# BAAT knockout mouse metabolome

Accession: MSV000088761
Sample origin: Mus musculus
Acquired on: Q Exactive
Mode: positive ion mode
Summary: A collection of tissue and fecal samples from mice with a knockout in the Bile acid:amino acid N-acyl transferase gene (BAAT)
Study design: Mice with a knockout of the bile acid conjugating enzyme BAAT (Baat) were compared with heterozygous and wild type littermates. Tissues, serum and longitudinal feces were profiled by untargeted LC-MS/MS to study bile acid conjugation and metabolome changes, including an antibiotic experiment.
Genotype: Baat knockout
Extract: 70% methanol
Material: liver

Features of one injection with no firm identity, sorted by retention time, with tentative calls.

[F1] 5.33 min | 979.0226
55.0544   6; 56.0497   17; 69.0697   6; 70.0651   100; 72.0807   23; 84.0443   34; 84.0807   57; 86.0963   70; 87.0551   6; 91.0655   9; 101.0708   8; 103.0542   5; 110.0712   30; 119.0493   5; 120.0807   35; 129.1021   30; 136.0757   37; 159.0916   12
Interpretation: Fragments with one fitting formula: 159.0916 C10H11N2+, 136.0757 C8H10NO+, 129.1021 C6H13N2O+, 120.0807 C8H10N+, 110.0712 C5H8N3+, 103.0542 C8H7+, 101.0708 C4H9N2O+, 87.0551 C3H7N2O+, 86.0963 C5H12N+, 84.0807 C5H10N+, 84.0443 C4H6NO+, 72.0807 C4H10N+, 70.0651 C4H8N+, 69.0697 C5H9+, 56.0497 C3H6N+, 55.0544 C4H7+. Formula: undetermined. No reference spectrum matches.

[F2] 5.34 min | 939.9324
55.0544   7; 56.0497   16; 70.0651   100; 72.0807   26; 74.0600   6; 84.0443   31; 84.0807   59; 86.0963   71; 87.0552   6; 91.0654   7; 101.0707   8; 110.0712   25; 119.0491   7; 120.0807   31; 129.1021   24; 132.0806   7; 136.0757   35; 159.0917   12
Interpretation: Fragments with one fitting formula: 159.0917 C10H11N2+, 136.0757 C8H10NO+, 132.0806 C9H10N+, 129.1021 C6H13N2O+, 120.0807 C8H10N+, 110.0712 C5H8N3+, 101.0707 C4H9N2O+, 87.0552 C3H7N2O+, 86.0963 C5H12N+, 84.0807 C5H10N+, 84.0443 C4H6NO+, 74.0600 C3H8NO+, 72.0807 C4H10N+, 70.0651 C4H8N+, 56.0497 C3H6N+, 55.0544 C4H7+. Formula: undetermined. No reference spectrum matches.

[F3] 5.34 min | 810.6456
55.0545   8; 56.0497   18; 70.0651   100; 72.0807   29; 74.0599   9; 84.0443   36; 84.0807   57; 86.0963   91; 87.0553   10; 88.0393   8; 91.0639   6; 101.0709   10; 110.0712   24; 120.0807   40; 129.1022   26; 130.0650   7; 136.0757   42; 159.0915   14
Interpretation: Fragments with one fitting formula: 159.0915 C10H11N2+, 136.0757 C8H10NO+, 130.0650 C9H8N+, 129.1022 C6H13N2O+, 120.0807 C8H10N+, 110.0712 C5H8N3+, 101.0709 C4H9N2O+, 88.0393 C3H6NO2+, 87.0553 C3H7N2O+, 86.0963 C5H12N+, 84.0807 C5H10N+, 84.0443 C4H6NO+, 74.0599 C3H8NO+, 72.0807 C4H10N+, 70.0651 C4H8N+, 56.0497 C3H6N+, 55.0545 C4H7+. Formula: undetermined. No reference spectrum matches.

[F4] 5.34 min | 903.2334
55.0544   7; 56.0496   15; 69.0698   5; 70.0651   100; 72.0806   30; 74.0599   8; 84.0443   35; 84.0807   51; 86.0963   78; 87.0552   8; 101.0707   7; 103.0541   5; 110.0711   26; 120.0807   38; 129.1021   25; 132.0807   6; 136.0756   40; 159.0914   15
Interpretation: Fragments with one fitting formula: 159.0914 C10H11N2+, 136.0756 C8H10NO+, 132.0807 C9H10N+, 129.1021 C6H13N2O+, 120.0807 C8H10N+, 110.0711 C5H8N3+, 103.0541 C8H7+, 101.0707 C4H9N2O+, 87.0552 C3H7N2O+, 86.0963 C5H12N+, 84.0807 C5H10N+, 84.0443 C4H6NO+, 74.0599 C3H8NO+, 72.0806 C4H10N+, 70.0651 C4H8N+, 69.0698 C5H9+, 56.0496 C3H6N+, 55.0544 C4H7+. Formula: undetermined. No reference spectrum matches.

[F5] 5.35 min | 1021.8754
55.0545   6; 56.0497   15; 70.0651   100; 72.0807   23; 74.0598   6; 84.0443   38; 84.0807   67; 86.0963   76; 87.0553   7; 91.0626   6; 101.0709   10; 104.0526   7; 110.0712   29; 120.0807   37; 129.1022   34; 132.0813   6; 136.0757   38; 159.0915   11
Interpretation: Fragments with one fitting formula: 159.0915 C10H11N2+, 136.0757 C8H10NO+, 132.0813 C9H10N+, 129.1022 C6H13N2O+, 120.0807 C8H10N+, 110.0712 C5H8N3+, 101.0709 C4H9N2O+, 87.0553 C3H7N2O+, 86.0963 C5H12N+, 84.0807 C5H10N+, 84.0443 C4H6NO+, 74.0598 C3H8NO+, 72.0807 C4H10N+, 70.0651 C4H8N+, 56.0497 C3H6N+, 55.0545 C4H7+. Formula: undetermined. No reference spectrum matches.

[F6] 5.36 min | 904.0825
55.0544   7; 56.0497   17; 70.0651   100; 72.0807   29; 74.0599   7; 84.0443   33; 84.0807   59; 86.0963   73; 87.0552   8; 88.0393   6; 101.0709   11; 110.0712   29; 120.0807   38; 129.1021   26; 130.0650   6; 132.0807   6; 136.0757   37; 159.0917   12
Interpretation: Fragments with one fitting formula: 159.0917 C10H11N2+, 136.0757 C8H10NO+, 132.0807 C9H10N+, 130.0650 C9H8N+, 129.1021 C6H13N2O+, 120.0807 C8H10N+, 110.0712 C5H8N3+, 101.0709 C4H9N2O+, 88.0393 C3H6NO2+, 87.0552 C3H7N2O+, 86.0963 C5H12N+, 84.0807 C5H10N+, 84.0443 C4H6NO+, 74.0599 C3H8NO+, 72.0807 C4H10N+, 70.0651 C4H8N+, 56.0497 C3H6N+, 55.0544 C4H7+. Formula: undetermined. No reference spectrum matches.

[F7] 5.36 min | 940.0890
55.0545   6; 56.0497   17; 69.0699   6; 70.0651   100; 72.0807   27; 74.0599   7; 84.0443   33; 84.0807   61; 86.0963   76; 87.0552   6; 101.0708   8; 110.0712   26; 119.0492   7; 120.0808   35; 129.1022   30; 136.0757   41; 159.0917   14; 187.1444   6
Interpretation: Fragments with one fitting formula: 159.0917 C10H11N2+, 136.0757 C8H10NO+, 129.1022 C6H13N2O+, 120.0808 C8H10N+, 110.0712 C5H8N3+, 101.0708 C4H9N2O+, 87.0552 C3H7N2O+, 86.0963 C5H12N+, 84.0807 C5H10N+, 84.0443 C4H6NO+, 74.0599 C3H8NO+, 72.0807 C4H10N+, 70.0651 C4H8N+, 69.0699 C5H9+, 56.0497 C3H6N+, 55.0545 C4H7+. Formula: undetermined. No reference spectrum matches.

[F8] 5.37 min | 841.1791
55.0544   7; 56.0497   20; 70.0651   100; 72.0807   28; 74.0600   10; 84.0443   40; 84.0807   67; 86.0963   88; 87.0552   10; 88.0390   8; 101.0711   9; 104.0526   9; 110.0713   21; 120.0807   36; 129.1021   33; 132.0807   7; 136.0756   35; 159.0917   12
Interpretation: Fragments with one fitting formula: 159.0917 C10H11N2+, 136.0756 C8H10NO+, 132.0807 C9H10N+, 129.1021 C6H13N2O+, 120.0807 C8H10N+, 110.0713 C5H8N3+, 101.0711 C4H9N2O+, 88.0390 C3H6NO2+, 87.0552 C3H7N2O+, 86.0963 C5H12N+, 84.0807 C5H10N+, 84.0443 C4H6NO+, 74.0600 C3H8NO+, 72.0807 C4H10N+, 70.0651 C4H8N+, 56.0497 C3H6N+, 55.0544 C4H7+. Formula: undetermined. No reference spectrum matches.

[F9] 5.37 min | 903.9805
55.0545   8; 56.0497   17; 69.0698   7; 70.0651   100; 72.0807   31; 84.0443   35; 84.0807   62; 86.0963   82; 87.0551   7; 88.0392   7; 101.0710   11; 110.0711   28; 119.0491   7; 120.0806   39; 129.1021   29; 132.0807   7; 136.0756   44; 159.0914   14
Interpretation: Fragments with one fitting formula: 159.0914 C10H11N2+, 136.0756 C8H10NO+, 132.0807 C9H10N+, 129.1021 C6H13N2O+, 120.0806 C8H10N+, 110.0711 C5H8N3+, 101.0710 C4H9N2O+, 88.0392 C3H6NO2+, 87.0551 C3H7N2O+, 86.0963 C5H12N+, 84.0807 C5H10N+, 84.0443 C4H6NO+, 72.0807 C4H10N+, 70.0651 C4H8N+, 69.0698 C5H9+, 56.0497 C3H6N+, 55.0545 C4H7+. Formula: undetermined. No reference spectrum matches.

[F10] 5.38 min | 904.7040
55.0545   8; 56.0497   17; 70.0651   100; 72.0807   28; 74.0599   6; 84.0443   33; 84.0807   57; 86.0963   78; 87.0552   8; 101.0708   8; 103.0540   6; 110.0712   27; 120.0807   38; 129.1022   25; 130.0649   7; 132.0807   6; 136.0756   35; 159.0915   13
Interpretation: Fragments with one fitting formula: 159.0915 C10H11N2+, 136.0756 C8H10NO+, 132.0807 C9H10N+, 130.0649 C9H8N+, 129.1022 C6H13N2O+, 120.0807 C8H10N+, 110.0712 C5H8N3+, 103.0540 C8H7+, 101.0708 C4H9N2O+, 87.0552 C3H7N2O+, 86.0963 C5H12N+, 84.0807 C5H10N+, 84.0443 C4H6NO+, 74.0599 C3H8NO+, 72.0807 C4H10N+, 70.0651 C4H8N+, 56.0497 C3H6N+, 55.0545 C4H7+. Formula: undetermined. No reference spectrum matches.

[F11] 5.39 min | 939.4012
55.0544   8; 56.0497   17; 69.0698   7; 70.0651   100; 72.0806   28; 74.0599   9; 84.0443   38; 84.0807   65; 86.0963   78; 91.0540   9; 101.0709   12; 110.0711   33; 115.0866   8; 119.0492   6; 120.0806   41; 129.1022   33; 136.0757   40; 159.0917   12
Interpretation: Fragments with one fitting formula: 159.0917 C10H11N2+, 136.0757 C8H10NO+, 129.1022 C6H13N2O+, 120.0806 C8H10N+, 115.0866 C5H11N2O+, 110.0711 C5H8N3+, 101.0709 C4H9N2O+, 91.0540 C7H7+, 86.0963 C5H12N+, 84.0807 C5H10N+, 84.0443 C4H6NO+, 74.0599 C3H8NO+, 72.0806 C4H10N+, 70.0651 C4H8N+, 69.0698 C5H9+, 56.0497 C3H6N+, 55.0544 C4H7+. Formula: undetermined. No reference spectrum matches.

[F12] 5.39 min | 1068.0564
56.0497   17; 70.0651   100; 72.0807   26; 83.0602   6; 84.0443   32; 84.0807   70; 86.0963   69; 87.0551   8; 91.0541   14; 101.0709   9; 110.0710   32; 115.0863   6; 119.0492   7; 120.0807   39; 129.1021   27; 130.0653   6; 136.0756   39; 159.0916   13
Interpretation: Fragments with one fitting formula: 159.0916 C10H11N2+, 136.0756 C8H10NO+, 130.0653 C9H8N+, 129.1021 C6H13N2O+, 120.0807 C8H10N+, 115.0863 C5H11N2O+, 110.0710 C5H8N3+, 101.0709 C4H9N2O+, 91.0541 C7H7+, 87.0551 C3H7N2O+, 86.0963 C5H12N+, 84.0807 C5H10N+, 84.0443 C4H6NO+, 83.0602 C4H7N2+, 72.0807 C4H10N+, 70.0651 C4H8N+, 56.0497 C3H6N+. Formula: undetermined. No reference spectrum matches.

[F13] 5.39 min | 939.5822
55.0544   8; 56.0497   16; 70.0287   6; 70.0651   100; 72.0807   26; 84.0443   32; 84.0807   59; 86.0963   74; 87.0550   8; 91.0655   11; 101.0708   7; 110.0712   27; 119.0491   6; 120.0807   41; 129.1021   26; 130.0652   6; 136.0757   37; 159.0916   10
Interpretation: Fragments with one fitting formula: 159.0916 C10H11N2+, 136.0757 C8H10NO+, 130.0652 C9H8N+, 129.1021 C6H13N2O+, 120.0807 C8H10N+, 110.0712 C5H8N3+, 101.0708 C4H9N2O+, 87.0550 C3H7N2O+, 86.0963 C5H12N+, 84.0807 C5H10N+, 84.0443 C4H6NO+, 72.0807 C4H10N+, 70.0651 C4H8N+, 70.0287 C3H4NO+, 56.0497 C3H6N+, 55.0544 C4H7+. Formula: undetermined. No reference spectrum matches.

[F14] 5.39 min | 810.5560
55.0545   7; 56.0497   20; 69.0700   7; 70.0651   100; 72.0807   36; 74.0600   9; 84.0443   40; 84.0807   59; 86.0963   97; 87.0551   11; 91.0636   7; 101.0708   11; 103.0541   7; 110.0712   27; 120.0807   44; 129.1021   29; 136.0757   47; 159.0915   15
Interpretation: Fragments with one fitting formula: 159.0915 C10H11N2+, 136.0757 C8H10NO+, 129.1021 C6H13N2O+, 120.0807 C8H10N+, 110.0712 C5H8N3+, 103.0541 C8H7+, 101.0708 C4H9N2O+, 87.0551 C3H7N2O+, 86.0963 C5H12N+, 84.0807 C5H10N+, 84.0443 C4H6NO+, 74.0600 C3H8NO+, 72.0807 C4H10N+, 70.0651 C4H8N+, 69.0700 C5H9+, 56.0497 C3H6N+, 55.0545 C4H7+. Formula: undetermined. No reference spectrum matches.

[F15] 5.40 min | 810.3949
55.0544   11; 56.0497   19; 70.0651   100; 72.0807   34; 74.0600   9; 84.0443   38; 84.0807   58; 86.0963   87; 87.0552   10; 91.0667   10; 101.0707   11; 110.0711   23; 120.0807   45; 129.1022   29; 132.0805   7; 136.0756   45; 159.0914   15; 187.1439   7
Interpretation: Fragments with one fitting formula: 159.0914 C10H11N2+, 136.0756 C8H10NO+, 132.0805 C9H10N+, 129.1022 C6H13N2O+, 120.0807 C8H10N+, 110.0711 C5H8N3+, 101.0707 C4H9N2O+, 87.0552 C3H7N2O+, 86.0963 C5H12N+, 84.0807 C5H10N+, 84.0443 C4H6NO+, 74.0600 C3H8NO+, 72.0807 C4H10N+, 70.0651 C4H8N+, 56.0497 C3H6N+, 55.0544 C4H7+. Formula: undetermined. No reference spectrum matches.

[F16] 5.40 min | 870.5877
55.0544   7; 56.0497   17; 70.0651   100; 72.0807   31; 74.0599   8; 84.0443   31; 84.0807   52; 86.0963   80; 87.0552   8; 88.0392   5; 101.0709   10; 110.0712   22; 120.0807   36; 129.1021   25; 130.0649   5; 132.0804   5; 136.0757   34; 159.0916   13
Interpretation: Fragments with one fitting formula: 159.0916 C10H11N2+, 136.0757 C8H10NO+, 132.0804 C9H10N+, 129.1021 C6H13N2O+, 120.0807 C8H10N+, 110.0712 C5H8N3+, 101.0709 C4H9N2O+, 88.0392 C3H6NO2+, 87.0552 C3H7N2O+, 86.0963 C5H12N+, 84.0807 C5H10N+, 84.0443 C4H6NO+, 74.0599 C3H8NO+, 72.0807 C4H10N+, 70.0651 C4H8N+, 56.0497 C3H6N+, 55.0544 C4H7+. Formula: undetermined. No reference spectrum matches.

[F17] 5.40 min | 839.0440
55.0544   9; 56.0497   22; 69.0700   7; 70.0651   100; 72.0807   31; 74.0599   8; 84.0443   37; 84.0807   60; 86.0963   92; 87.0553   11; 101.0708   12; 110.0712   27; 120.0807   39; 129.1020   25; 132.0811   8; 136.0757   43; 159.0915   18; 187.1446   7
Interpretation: Fragments with one fitting formula: 159.0915 C10H11N2+, 136.0757 C8H10NO+, 132.0811 C9H10N+, 129.1020 C6H13N2O+, 120.0807 C8H10N+, 110.0712 C5H8N3+, 101.0708 C4H9N2O+, 87.0553 C3H7N2O+, 86.0963 C5H12N+, 84.0807 C5H10N+, 84.0443 C4H6NO+, 74.0599 C3H8NO+, 72.0807 C4H10N+, 70.0651 C4H8N+, 69.0700 C5H9+, 56.0497 C3H6N+, 55.0544 C4H7+. Formula: undetermined. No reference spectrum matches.

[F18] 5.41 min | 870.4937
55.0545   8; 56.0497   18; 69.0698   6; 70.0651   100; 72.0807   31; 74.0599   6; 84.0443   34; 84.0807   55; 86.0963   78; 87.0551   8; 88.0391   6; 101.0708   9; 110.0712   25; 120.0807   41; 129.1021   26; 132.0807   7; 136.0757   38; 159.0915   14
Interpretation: Fragments with one fitting formula: 159.0915 C10H11N2+, 136.0757 C8H10NO+, 132.0807 C9H10N+, 129.1021 C6H13N2O+, 120.0807 C8H10N+, 110.0712 C5H8N3+, 101.0708 C4H9N2O+, 88.0391 C3H6NO2+, 87.0551 C3H7N2O+, 86.0963 C5H12N+, 84.0807 C5H10N+, 84.0443 C4H6NO+, 74.0599 C3H8NO+, 72.0807 C4H10N+, 70.0651 C4H8N+, 69.0698 C5H9+, 56.0497 C3H6N+, 55.0545 C4H7+. Formula: undetermined. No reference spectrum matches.

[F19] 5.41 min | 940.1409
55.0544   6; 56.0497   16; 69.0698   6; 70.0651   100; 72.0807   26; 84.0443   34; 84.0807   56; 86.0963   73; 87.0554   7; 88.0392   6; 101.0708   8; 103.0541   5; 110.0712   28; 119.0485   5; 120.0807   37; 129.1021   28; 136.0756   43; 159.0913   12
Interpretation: Fragments with one fitting formula: 159.0913 C10H11N2+, 136.0756 C8H10NO+, 129.1021 C6H13N2O+, 120.0807 C8H10N+, 110.0712 C5H8N3+, 103.0541 C8H7+, 101.0708 C4H9N2O+, 88.0392 C3H6NO2+, 87.0554 C3H7N2O+, 86.0963 C5H12N+, 84.0807 C5H10N+, 84.0443 C4H6NO+, 72.0807 C4H10N+, 70.0651 C4H8N+, 69.0698 C5H9+, 56.0497 C3H6N+, 55.0544 C4H7+. Formula: undetermined. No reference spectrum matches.

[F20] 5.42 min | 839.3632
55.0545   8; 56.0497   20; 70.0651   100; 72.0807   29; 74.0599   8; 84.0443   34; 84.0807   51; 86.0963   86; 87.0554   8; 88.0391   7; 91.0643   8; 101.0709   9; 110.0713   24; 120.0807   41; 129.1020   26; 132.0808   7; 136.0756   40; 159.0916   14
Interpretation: Fragments with one fitting formula: 159.0916 C10H11N2+, 136.0756 C8H10NO+, 132.0808 C9H10N+, 129.1020 C6H13N2O+, 120.0807 C8H10N+, 110.0713 C5H8N3+, 101.0709 C4H9N2O+, 88.0391 C3H6NO2+, 87.0554 C3H7N2O+, 86.0963 C5H12N+, 84.0807 C5H10N+, 84.0443 C4H6NO+, 74.0599 C3H8NO+, 72.0807 C4H10N+, 70.0651 C4H8N+, 56.0497 C3H6N+, 55.0545 C4H7+. Formula: undetermined. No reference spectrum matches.

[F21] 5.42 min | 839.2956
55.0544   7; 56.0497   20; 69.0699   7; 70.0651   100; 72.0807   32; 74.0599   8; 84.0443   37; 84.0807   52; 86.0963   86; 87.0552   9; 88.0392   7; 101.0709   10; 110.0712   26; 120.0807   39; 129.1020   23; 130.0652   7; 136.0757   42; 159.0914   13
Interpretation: Fragments with one fitting formula: 159.0914 C10H11N2+, 136.0757 C8H10NO+, 130.0652 C9H8N+, 129.1020 C6H13N2O+, 120.0807 C8H10N+, 110.0712 C5H8N3+, 101.0709 C4H9N2O+, 88.0392 C3H6NO2+, 87.0552 C3H7N2O+, 86.0963 C5H12N+, 84.0807 C5H10N+, 84.0443 C4H6NO+, 74.0599 C3H8NO+, 72.0807 C4H10N+, 70.0651 C4H8N+, 69.0699 C5H9+, 56.0497 C3H6N+, 55.0544 C4H7+. Formula: undetermined. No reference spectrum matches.

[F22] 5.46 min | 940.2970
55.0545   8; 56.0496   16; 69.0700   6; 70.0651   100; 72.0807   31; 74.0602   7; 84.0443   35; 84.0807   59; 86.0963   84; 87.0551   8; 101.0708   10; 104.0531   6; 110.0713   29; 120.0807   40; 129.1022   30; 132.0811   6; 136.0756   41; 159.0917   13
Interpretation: Fragments with one fitting formula: 159.0917 C10H11N2+, 136.0756 C8H10NO+, 132.0811 C9H10N+, 129.1022 C6H13N2O+, 120.0807 C8H10N+, 110.0713 C5H8N3+, 101.0708 C4H9N2O+, 87.0551 C3H7N2O+, 86.0963 C5H12N+, 84.0807 C5H10N+, 84.0443 C4H6NO+, 74.0602 C3H8NO+, 72.0807 C4H10N+, 70.0651 C4H8N+, 69.0700 C5H9+, 56.0496 C3H6N+, 55.0545 C4H7+. Formula: undetermined. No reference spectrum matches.

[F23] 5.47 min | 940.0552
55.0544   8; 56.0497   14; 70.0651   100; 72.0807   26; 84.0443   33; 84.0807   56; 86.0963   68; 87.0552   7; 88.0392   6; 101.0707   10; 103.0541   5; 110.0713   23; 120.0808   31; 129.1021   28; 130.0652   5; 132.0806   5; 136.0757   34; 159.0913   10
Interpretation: Fragments with one fitting formula: 159.0913 C10H11N2+, 136.0757 C8H10NO+, 132.0806 C9H10N+, 130.0652 C9H8N+, 129.1021 C6H13N2O+, 120.0808 C8H10N+, 110.0713 C5H8N3+, 103.0541 C8H7+, 101.0707 C4H9N2O+, 88.0392 C3H6NO2+, 87.0552 C3H7N2O+, 86.0963 C5H12N+, 84.0807 C5H10N+, 84.0443 C4H6NO+, 72.0807 C4H10N+, 70.0651 C4H8N+, 56.0497 C3H6N+, 55.0544 C4H7+. Formula: undetermined. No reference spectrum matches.

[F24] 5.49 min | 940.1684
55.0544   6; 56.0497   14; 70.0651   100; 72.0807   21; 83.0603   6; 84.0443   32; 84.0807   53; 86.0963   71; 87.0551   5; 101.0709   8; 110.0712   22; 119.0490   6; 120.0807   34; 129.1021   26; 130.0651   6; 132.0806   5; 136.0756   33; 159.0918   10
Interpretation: Fragments with one fitting formula: 159.0918 C10H11N2+, 136.0756 C8H10NO+, 132.0806 C9H10N+, 130.0651 C9H8N+, 129.1021 C6H13N2O+, 120.0807 C8H10N+, 110.0712 C5H8N3+, 101.0709 C4H9N2O+, 87.0551 C3H7N2O+, 86.0963 C5H12N+, 84.0807 C5H10N+, 84.0443 C4H6NO+, 83.0603 C4H7N2+, 72.0807 C4H10N+, 70.0651 C4H8N+, 56.0497 C3H6N+, 55.0544 C4H7+. Formula: undetermined. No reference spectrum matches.

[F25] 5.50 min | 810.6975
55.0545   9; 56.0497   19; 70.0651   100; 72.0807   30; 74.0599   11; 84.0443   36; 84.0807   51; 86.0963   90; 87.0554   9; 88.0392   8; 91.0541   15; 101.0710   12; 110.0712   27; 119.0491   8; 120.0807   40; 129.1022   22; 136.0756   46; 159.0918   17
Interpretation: Fragments with one fitting formula: 159.0918 C10H11N2+, 136.0756 C8H10NO+, 129.1022 C6H13N2O+, 120.0807 C8H10N+, 110.0712 C5H8N3+, 101.0710 C4H9N2O+, 91.0541 C7H7+, 88.0392 C3H6NO2+, 87.0554 C3H7N2O+, 86.0963 C5H12N+, 84.0807 C5H10N+, 84.0443 C4H6NO+, 74.0599 C3H8NO+, 72.0807 C4H10N+, 70.0651 C4H8N+, 56.0497 C3H6N+, 55.0545 C4H7+. Formula: undetermined. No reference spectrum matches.
